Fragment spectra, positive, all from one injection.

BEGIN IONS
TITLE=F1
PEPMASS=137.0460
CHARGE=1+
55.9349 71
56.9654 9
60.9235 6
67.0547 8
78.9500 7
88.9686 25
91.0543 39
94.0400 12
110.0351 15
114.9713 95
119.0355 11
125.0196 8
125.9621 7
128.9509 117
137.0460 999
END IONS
Best ion formula, uncertain: C5H5N4O+. A better scan would help confirm this. Retention 0.8 min.

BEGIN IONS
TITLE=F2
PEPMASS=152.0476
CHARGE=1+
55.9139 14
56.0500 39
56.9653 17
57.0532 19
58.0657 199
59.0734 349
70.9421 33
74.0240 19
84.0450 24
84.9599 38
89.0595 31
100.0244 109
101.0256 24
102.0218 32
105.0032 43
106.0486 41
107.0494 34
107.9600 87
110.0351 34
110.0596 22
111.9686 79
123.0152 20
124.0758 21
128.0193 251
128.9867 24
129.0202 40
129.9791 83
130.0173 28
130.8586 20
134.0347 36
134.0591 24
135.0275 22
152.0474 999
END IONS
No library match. Formula: undetermined. Fragments with one fitting formula: 110.0351 C4H4N3O+, 107.0494 C7H7O+, 89.0595 C4H9O2+, 84.0450 C4H6NO+, 74.0240 C2H4NO2+, 58.0657 C3H8N+, 56.0500 C3H6N+. Retention 0.8 min.

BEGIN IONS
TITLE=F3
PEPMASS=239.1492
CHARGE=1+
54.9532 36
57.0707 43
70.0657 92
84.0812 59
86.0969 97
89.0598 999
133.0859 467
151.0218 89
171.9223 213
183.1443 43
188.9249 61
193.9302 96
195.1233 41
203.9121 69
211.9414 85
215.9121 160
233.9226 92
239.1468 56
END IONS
[M+H]+ of C10H22O6; best candidate, uncertain: pentaethylene glycol, OCCOCCOCCOCCOCCO. Confidence 0.60. Retention 0.8 min.
Chance of each structure for C10H22O6 [M+H]+: 60% pentaethylene glycol, OCCOCCOCCOCCOCCO | 3% 4-[2-[2-(2-hydroxyethoxy)ethoxy]ethoxy]butane-1,3-diol, OCCOCCOCCOCC(O)CCO | 37% none of these

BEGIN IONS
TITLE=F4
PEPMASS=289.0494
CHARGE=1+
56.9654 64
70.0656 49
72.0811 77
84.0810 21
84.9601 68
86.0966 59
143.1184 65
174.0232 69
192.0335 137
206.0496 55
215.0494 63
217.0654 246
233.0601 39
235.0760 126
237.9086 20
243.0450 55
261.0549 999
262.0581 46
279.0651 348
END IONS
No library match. Formula: undetermined. Neutral losses: CO to 261.0549. Fragments with one fitting formula: 86.0966 C5H12N+, 72.0811 C4H10N+. Retention 0.8 min.

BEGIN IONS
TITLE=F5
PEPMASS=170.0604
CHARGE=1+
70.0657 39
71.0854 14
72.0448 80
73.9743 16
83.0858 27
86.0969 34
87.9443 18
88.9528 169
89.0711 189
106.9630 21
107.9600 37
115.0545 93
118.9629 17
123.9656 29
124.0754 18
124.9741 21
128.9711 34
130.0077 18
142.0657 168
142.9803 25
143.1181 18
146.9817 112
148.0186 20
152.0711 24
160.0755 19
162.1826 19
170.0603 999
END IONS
Composition C11H8NO+; not identified further. Retention 0.8 min.

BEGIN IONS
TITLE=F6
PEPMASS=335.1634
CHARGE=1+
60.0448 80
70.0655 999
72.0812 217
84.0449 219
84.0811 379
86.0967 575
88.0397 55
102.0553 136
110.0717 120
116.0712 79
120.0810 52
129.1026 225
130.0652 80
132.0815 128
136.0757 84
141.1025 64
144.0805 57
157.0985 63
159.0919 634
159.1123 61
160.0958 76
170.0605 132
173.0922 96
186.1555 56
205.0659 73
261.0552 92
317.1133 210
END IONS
Best ion formula, uncertain: C13H24N3O7+. What was isolated is the M+1 isotope of that ion. Confidence 0.56. Retention 0.8 min.

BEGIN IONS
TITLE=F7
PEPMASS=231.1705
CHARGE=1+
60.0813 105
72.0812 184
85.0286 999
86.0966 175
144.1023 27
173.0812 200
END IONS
Ion C11H23N2O3+, likely [M+H]+ of C11H22N2O3; structure open. Confidence 0.90. Retention 0.8 min.
Chance of each structure for C11H22N2O3 [M+H]+: 11% H-Ile-Val-OH, CCC(C)C(N)C(=O)NC(C(=O)O)C(C)C | 5% Leucylvaline, CC(C)CC(N)C(=O)NC(C(=O)O)C(C)C | 84% none of these

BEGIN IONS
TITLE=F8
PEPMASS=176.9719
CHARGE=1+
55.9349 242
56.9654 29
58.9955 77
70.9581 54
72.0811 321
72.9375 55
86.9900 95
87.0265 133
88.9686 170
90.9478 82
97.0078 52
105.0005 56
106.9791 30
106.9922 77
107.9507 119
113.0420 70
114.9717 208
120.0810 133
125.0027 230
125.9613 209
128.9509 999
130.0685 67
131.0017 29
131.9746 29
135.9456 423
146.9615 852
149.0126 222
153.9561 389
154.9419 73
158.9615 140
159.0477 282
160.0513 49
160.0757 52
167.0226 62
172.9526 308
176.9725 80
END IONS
Reads as inorganic or metal-containing ion. Confidence 0.80. Retention 0.9 min.

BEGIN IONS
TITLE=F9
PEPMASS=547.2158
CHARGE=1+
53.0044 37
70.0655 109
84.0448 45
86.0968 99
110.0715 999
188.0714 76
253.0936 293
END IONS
Composition C24H31N6O9+; not identified further. A better scan would help confirm this. Confidence 0.94. Retention 0.9 min.

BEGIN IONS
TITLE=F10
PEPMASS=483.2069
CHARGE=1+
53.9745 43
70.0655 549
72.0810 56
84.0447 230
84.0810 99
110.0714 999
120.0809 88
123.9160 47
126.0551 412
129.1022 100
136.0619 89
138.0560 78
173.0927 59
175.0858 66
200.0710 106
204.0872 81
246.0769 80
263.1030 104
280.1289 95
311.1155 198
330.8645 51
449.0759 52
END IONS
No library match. Formula: undetermined. Fragments with one fitting formula: 136.0619 C5H6N5+, 129.1022 C6H13N2O+, 126.0551 C6H8NO2+, 120.0809 C8H10N+, 110.0714 C5H8N3+, 84.0810 C5H10N+, 84.0447 C4H6NO+, 70.0655 C4H8N+. Commonly read as 110.0714 (histidine immonium), 84.0447 (glutamate or glutamine fragment), 70.0655 (proline immonium), though other structures fit. Retention 0.9 min.

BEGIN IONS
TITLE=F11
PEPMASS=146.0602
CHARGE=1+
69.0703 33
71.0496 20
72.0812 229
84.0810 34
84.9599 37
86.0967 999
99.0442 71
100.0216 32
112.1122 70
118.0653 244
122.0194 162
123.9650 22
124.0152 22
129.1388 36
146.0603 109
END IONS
Composition C9H8NO+; not identified further. Much of the strong signal is not assigned to this ion. Retention 0.9 min.

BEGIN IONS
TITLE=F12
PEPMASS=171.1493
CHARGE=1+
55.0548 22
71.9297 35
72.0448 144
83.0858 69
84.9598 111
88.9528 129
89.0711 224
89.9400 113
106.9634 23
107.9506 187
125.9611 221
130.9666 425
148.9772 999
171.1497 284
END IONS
Best ion formula, uncertain: C9H19N2O+. Much of the strong signal is not assigned to this ion. Retention 0.9 min.

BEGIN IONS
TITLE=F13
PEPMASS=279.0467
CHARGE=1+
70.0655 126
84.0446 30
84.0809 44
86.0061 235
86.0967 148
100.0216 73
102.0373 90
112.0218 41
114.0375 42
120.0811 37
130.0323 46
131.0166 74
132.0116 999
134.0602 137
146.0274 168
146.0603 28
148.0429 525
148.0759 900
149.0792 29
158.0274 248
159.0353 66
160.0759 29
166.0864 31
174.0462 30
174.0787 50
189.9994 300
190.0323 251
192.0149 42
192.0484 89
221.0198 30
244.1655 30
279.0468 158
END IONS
Ion C9H15N2O4S2+, likely [M+H]+ of C9H14N2O4S2; structure open. Confidence 0.80. Retention 0.9 min.
Chance of each structure for C9H14N2O4S2 [M+H]+: 20% O=C(O)C1CSC(CC2NC(C(=O)O)CS2)N1 (in silico) | 80% none of these

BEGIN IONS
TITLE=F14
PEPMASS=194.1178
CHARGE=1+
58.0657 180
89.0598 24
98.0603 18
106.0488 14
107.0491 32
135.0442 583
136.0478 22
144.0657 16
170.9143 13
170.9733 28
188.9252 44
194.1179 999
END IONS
[M]+ of C11H16NO2; best candidate, uncertain: (4-carboxyphenyl)methyl-trimethylazanium, C[N+](C)(C)Cc1ccc(C(=O)O)cc1. Confidence 0.56. Retention 0.9 min.
Chance of each structure for C11H16NO2 [M]+: 56% (4-carboxyphenyl)methyl-trimethylazanium, C[N+](C)(C)Cc1ccc(C(=O)O)cc1 | 6% (3-carboxyphenyl)methyl-trimethylazanium, C[N+](C)(C)Cc1cccc(C(=O)O)c1 | 38% none of these

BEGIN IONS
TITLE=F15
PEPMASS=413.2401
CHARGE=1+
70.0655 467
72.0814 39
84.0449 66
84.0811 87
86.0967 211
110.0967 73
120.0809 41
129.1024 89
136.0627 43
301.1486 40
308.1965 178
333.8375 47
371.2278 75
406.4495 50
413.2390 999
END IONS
Best ion formula, uncertain: C19H33N4O6+. Another ion of the same compound would help confirm this. Confidence 0.73. Retention 1.0 min.

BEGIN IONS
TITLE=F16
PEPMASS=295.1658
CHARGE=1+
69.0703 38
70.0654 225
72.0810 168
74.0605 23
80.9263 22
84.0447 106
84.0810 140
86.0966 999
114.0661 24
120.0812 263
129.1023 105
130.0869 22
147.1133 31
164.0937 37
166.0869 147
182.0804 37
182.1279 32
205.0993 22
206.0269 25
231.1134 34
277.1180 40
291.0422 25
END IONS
[M+H]+ of C15H22N2O4; probably H-Leu-Tyr-OH, CC(C)CC(N)C(=O)NC(Cc1ccc(O)cc1)C(=O)O or a near isomer. Likely class: Carboxylic acids and derivatives. Confidence 0.84. Retention 1.0 min.
Chance of each structure for C15H22N2O4 [M+H]+: 27% Ile-Tyr, CCC(C)C(N)C(=O)NC(Cc1ccc(O)cc1)C(=O)O | 11% H-Leu-Tyr-OH, CC(C)CC(N)C(=O)NC(Cc1ccc(O)cc1)C(=O)O | 62% none of these
